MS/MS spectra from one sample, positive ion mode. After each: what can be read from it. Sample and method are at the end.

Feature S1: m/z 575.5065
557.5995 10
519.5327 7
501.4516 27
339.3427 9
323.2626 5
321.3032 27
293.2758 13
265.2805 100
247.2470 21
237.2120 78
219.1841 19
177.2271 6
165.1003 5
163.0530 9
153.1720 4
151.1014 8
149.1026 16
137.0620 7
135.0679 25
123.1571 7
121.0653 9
Ion formula probably C37H67O4+. A better scan would help confirm this. Much of the strong signal is not assigned to this ion. Elutes at 25.6 min.

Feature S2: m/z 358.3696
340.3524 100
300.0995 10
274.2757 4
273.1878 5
Ion formula probably C22H48NO2+. Much of the strong signal is not assigned to this ion. Elutes at 25.9 min.

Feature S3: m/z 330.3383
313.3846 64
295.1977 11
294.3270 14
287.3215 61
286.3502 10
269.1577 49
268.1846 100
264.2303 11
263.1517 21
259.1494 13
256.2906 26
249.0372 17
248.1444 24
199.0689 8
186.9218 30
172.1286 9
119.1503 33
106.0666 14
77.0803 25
Ion formula probably C20H44NO2+. Much of the strong signal is not assigned to this ion. Elutes at 25.8 min.

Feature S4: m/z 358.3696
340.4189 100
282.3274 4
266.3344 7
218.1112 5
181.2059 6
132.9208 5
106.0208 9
Ion formula probably C22H48NO2+. Elutes at 25.7 min.

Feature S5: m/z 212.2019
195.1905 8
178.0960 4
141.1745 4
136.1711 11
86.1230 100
Ion formula probably C13H26NO+. Much of the strong signal is not assigned to this ion. Elutes at 25.9 min.

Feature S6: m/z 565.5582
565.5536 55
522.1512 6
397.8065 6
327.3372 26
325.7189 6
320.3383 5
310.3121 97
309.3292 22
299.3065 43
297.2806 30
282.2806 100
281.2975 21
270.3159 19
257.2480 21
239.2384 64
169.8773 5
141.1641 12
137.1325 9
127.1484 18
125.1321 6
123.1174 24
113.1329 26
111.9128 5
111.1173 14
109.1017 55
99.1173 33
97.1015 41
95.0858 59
Ion formula probably C37H73O3+. This ion alone may not settle the call. Elutes at 25.4 min.
Peak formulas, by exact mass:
  95.0858 C7H11+
  97.1015 C7H13+
  99.1173 C7H15+
  109.1017 C8H13+
  111.1173 C8H15+
  113.1329 C8H17+
  123.1174 C9H15+
  127.1484 C9H19+
  137.1325 C10H17+
  141.1641 C10H21+
  239.2384 C16H31O+
  257.2480 C16H33O2+
  297.2806 C19H37O2+
  565.5536 C37H73O3+ (precursor)

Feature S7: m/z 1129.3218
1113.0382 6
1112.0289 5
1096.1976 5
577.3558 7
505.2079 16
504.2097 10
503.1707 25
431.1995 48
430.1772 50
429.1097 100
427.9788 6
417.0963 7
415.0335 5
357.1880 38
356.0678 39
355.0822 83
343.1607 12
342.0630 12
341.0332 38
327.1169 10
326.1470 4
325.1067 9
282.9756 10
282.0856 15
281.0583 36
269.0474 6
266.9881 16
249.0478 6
Likely siloxane background ion. A better scan would help confirm this. Elutes at 25.7 min.

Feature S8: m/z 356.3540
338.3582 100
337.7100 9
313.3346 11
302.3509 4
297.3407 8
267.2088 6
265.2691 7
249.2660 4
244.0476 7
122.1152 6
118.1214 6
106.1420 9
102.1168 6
Ion formula probably C22H46NO2+. Much of the strong signal is not assigned to this ion. Elutes at 25.8 min.

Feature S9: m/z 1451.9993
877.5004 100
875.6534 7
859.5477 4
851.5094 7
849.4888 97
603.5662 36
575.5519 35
Ion formula probably C79H146NaO17P2+. A better scan would help confirm this. Much of the strong signal is not assigned to this ion. Elutes at 25.5 min.

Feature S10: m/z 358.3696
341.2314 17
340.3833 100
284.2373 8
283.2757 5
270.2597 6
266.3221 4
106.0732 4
Ion formula probably C22H48NO2+. Elutes at 25.5 min.

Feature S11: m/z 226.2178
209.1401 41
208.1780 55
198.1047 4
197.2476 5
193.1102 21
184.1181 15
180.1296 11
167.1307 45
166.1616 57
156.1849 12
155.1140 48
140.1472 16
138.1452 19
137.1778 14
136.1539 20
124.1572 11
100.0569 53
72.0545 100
Ion formula probably C14H28NO+. A better scan would help confirm this. Much of the strong signal is not assigned to this ion. Elutes at 25.9 min.

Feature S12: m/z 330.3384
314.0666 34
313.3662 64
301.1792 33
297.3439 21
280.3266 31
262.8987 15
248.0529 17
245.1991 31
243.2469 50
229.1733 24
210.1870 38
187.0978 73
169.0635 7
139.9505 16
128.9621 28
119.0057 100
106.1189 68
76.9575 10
Ion formula probably C20H44NO2+. Much of the strong signal is not assigned to this ion. Elutes at 25.6 min.

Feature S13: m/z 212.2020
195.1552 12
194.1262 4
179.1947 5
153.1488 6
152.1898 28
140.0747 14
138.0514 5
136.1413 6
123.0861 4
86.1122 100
Ion formula probably C13H26NO+. Much of the strong signal is not assigned to this ion. Elutes at 25.8 min.

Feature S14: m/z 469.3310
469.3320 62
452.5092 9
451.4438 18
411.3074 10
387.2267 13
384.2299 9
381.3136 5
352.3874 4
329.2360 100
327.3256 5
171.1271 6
Ion formula probably C26H41N6O2+. A better scan would help confirm this. Elutes at 25.9 min.
Peak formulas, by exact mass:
  329.2360 C19H29N4O+ (C7H12N2O lost)
  469.3320 C26H41N6O2+ (precursor)

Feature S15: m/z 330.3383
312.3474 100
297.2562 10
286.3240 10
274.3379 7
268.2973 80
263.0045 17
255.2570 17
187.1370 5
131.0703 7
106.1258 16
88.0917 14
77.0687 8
Ion formula probably C20H44NO2+. Much of the strong signal is not assigned to this ion. Elutes at 25.9 min.

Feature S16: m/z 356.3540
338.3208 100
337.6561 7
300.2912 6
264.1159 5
Tentative formulas, best first: C22H46NO2+ (45% of fragment height). If right, neutral C22H45NO2, [M+H]+. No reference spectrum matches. Elutes at 25.5 min.

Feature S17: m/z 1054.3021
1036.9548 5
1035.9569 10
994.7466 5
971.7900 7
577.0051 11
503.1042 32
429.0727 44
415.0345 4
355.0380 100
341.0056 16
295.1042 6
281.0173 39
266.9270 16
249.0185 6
Likely siloxane background ion. A better scan would help confirm this. Elutes at 25.4 min.

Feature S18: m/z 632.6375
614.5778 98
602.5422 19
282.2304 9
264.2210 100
The ion is C42H82NO2+. A better scan would help confirm this. Much of the strong signal is not assigned to this ion. Elutes at 25.6 min.

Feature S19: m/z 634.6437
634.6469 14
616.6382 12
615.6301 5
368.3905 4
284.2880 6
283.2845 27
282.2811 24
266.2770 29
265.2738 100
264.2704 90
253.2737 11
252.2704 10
The ion is C42H82NO2+. The selected precursor is its M+2 isotope peak. Elutes at 25.5 min.

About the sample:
Organism or sample type: Homo sapiens
MS platform: LTQ Orbitrap Velos
Material: cells
Time: 48 h
Treatment: viral protein NSP9 plasmid
Strain: HEK293T
Study: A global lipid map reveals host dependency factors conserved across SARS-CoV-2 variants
